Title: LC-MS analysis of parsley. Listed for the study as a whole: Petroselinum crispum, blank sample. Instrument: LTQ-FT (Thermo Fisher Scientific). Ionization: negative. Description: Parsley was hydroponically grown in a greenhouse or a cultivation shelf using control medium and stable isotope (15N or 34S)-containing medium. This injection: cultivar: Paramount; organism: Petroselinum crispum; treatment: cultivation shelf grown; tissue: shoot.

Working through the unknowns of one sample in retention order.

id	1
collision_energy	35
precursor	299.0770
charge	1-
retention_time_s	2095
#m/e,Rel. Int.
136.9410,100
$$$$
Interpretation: Composition C13H15O8-; not identified further. This scan alone may not settle the call. Some main peaks are unassigned, so the spectrum may be mixed.

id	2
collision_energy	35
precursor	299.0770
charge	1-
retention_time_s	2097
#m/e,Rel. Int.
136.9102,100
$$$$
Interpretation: Composition C13H15O8-; not identified further. This scan alone may not settle the call. Some main peaks are unassigned, so the spectrum may be mixed.

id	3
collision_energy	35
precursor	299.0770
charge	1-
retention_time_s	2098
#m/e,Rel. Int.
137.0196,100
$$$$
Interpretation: Composition C13H15O8-; not identified further. This scan alone may not settle the call. Some main peaks are unassigned, so the spectrum may be mixed.

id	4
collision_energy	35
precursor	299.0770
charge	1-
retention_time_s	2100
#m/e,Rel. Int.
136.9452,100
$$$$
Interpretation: Composition C13H15O8-; not identified further. This scan alone may not settle the call. Some main peaks are unassigned, so the spectrum may be mixed.

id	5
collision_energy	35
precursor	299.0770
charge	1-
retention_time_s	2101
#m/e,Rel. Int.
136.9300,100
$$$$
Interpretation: Composition C13H15O8-; not identified further. This scan alone may not settle the call. Some main peaks are unassigned, so the spectrum may be mixed.

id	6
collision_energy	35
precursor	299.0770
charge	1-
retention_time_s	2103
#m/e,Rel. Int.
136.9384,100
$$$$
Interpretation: Composition C13H15O8-; not identified further. This scan alone may not settle the call. Some main peaks are unassigned, so the spectrum may be mixed.

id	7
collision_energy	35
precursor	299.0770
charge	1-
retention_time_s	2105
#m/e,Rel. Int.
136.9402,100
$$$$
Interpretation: Composition C13H15O8-; not identified further. This scan alone may not settle the call. Some main peaks are unassigned, so the spectrum may be mixed.

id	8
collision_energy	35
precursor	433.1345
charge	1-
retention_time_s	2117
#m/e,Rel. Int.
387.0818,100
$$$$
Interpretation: Best ion formula, uncertain: C18H25O12-. This scan alone may not settle the call. Some main peaks are unassigned, so the spectrum may be mixed.

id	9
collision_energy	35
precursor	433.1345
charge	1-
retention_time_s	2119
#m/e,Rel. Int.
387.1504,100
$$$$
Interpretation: Best ion formula, uncertain: C18H25O12-. This scan alone may not settle the call. Some main peaks are unassigned, so the spectrum may be mixed.

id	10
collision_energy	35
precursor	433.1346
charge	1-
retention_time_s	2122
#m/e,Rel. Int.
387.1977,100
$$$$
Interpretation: Best ion formula, uncertain: C18H25O12-. This scan alone may not settle the call. Some main peaks are unassigned, so the spectrum may be mixed.

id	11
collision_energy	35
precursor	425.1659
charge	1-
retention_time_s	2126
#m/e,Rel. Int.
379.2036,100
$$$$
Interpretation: Best ion formula, uncertain: C17H29O12-. This scan alone may not settle the call. Some main peaks are unassigned, so the spectrum may be mixed.

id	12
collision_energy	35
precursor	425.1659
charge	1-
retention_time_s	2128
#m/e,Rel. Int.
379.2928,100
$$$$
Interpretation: Best ion formula, uncertain: C17H29O12-. This ion alone may not settle the call. Some main peaks are unassigned, so the spectrum may be mixed.

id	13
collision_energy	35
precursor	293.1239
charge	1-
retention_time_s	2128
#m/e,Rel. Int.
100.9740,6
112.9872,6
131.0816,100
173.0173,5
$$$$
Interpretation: Composition C12H21O8-; not identified further. This scan alone may not settle the call. Some main peaks are unassigned, so the spectrum may be mixed.

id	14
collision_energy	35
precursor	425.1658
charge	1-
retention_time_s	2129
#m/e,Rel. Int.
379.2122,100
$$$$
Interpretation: Composition C17H29O12-; not identified further. This ion alone may not settle the call. Some main peaks are unassigned, so the spectrum may be mixed.

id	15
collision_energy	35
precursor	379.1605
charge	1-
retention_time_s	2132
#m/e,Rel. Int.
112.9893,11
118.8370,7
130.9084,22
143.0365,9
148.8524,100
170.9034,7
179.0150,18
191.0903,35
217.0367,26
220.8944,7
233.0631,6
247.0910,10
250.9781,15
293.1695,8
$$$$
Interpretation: Best ion formula, uncertain: C16H27O10-. This ion alone may not settle the call. Some main peaks are unassigned, so the spectrum may be mixed.

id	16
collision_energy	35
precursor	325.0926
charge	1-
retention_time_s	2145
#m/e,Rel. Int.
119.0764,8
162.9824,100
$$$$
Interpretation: Best ion formula, uncertain: C15H17O8-. This ion alone may not settle the call. Some main peaks are unassigned, so the spectrum may be mixed.

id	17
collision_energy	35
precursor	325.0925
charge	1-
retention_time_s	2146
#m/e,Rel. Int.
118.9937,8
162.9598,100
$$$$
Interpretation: Best ion formula, uncertain: C15H17O8-. This ion alone may not settle the call. Some main peaks are unassigned, so the spectrum may be mixed.

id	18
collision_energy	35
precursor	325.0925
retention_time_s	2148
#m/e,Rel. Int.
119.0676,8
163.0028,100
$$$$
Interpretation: Best ion formula, uncertain: C15H17O8-. This ion alone may not settle the call.

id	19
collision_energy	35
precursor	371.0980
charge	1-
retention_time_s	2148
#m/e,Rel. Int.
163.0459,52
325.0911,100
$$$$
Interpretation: Best ion formula, uncertain: C16H19O10-. This scan alone may not settle the call.

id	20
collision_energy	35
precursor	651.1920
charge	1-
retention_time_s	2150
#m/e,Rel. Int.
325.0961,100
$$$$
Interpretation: Composition C30H35O16-; not identified further. This scan alone may not settle the call.

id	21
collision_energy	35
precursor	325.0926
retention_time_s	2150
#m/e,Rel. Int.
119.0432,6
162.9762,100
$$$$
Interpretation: Best ion formula, uncertain: C15H17O8-. This ion alone may not settle the call. Some main peaks are unassigned, so the spectrum may be mixed.

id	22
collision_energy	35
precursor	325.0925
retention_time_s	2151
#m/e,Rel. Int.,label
119.0017,6,
162.9890,100,C4H3O7-
$$$$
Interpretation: Best ion formula, uncertain: C15H17O8-. This ion alone may not settle the call.

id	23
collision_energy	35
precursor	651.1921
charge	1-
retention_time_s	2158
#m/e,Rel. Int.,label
325.1591,100,C24H21O-
$$$$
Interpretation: Best ion formula, uncertain: C30H35O16-. This scan alone may not settle the call.

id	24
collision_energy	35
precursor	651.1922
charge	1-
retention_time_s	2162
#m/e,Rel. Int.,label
325.1590,100,C24H21O-
$$$$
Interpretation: Best ion formula, uncertain: C30H35O16-. This scan alone may not settle the call.

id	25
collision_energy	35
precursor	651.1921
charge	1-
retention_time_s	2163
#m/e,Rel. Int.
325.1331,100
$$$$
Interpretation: Best ion formula, uncertain: C30H35O16-. This scan alone may not settle the call. Some main peaks are unassigned, so the spectrum may be mixed.

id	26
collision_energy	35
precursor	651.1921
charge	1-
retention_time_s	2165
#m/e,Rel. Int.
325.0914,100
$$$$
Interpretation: Best ion formula, uncertain: C30H35O16-. This scan alone may not settle the call.

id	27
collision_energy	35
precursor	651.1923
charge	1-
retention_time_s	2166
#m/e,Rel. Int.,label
325.0616,100,C7H17O14-
$$$$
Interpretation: Composition C30H35O16-; not identified further. This scan alone may not settle the call.

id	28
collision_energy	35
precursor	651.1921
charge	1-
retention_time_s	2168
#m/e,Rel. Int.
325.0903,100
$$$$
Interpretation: Best ion formula, uncertain: C30H35O16-. This scan alone may not settle the call.

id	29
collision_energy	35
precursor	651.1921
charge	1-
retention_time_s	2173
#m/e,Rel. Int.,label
325.1497,100,C13H25O9-
$$$$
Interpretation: Best ion formula, uncertain: C30H35O16-. This scan alone may not settle the call.
